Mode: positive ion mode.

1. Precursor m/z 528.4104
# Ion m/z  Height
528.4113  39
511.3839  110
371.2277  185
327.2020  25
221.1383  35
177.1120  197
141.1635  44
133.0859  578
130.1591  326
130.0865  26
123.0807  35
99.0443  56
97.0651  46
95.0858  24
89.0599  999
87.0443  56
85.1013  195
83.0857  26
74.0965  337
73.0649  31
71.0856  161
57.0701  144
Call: Tentative composition C26H58NO9+. Likely class: Organooxygen compounds. RT 8.1 min.
Peak assignments: m/z 528.4113 precursor; m/z 511.3839 C26H55O9+ (loss of NH3); m/z 371.2277 C16H35O9+; m/z 177.1120 C8H17O4+; m/z 141.1635 C10H21+; m/z 133.0859 C6H13O3+; m/z 99.0443 C5H7O2+; m/z 97.0651 C6H9O+; m/z 89.0599 C4H9O2+; m/z 87.0443 C4H7O2+; m/z 85.1013 C6H13+; m/z 71.0856 C5H11+; m/z 57.0701 C4H9+

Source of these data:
Species named by the depositors: Cyanobacteria
Acquired on: Q Exactive
Study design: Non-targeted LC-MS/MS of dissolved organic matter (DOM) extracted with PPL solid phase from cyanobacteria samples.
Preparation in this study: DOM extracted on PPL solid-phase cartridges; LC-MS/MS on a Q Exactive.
Extract: PPL solid phase extraction
Material: dissolved organic matter PPL extract
Title: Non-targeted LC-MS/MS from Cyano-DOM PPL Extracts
